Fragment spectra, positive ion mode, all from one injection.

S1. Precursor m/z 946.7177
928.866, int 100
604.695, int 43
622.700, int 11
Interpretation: Tentative composition C52H100NO13+. A better scan would help confirm this. Much of the strong signal is not assigned to this ion. Retention 23.2 min.

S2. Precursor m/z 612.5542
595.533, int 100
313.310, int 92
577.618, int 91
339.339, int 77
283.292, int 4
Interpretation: Ion formula C37H74NO5+; adduct and structure open. A better scan would help confirm this. Retention 23.4 min.

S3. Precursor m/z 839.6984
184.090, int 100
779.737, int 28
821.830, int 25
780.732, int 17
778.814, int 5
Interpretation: Ion formula C49H96N2O6P+; adduct and structure open. A better scan would help confirm this. Retention 23.4 min.

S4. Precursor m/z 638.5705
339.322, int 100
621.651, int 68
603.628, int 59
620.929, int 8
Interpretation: Tentative composition C39H76NO5+. A better scan would help confirm this. Much of the strong signal is not assigned to this ion. Retention 23.4 min.

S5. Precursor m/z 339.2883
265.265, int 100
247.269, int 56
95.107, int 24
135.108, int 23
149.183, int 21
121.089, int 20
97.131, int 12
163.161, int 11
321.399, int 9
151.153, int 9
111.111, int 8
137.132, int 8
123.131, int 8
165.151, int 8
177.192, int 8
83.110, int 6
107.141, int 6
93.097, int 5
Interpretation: Tentative composition C21H39O3+. A better scan would help confirm this. Retention 23.4 min.

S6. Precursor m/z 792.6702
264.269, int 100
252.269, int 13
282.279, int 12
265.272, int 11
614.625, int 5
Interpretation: Likely the lipid HexCer 42:2;O2 (C48H91NO8, [M+H-H2O]+). Retention 23.5 min.
Assigned peaks: m/z 252.269 C17H34N+; m/z 264.269 C18H34N+; m/z 282.279 C18H36NO+; m/z 614.625 C42H80NO+

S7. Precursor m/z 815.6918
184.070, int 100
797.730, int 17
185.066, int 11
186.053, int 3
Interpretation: Tentative composition C47H94N2O6P+. The selected precursor is its M+2 isotope peak. Retention 23.5 min.

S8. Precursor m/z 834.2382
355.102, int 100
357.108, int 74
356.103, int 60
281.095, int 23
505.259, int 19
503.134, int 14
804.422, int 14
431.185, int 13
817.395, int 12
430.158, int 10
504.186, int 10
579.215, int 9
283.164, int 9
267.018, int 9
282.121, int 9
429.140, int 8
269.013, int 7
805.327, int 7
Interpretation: Likely siloxane background ion. A better scan would help confirm this. Retention 23.6 min.

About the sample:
Instrument: LTQ Velos ETD
Run type: pooled QC
Method: LC-MS/MS lipidomics positive mode
Project: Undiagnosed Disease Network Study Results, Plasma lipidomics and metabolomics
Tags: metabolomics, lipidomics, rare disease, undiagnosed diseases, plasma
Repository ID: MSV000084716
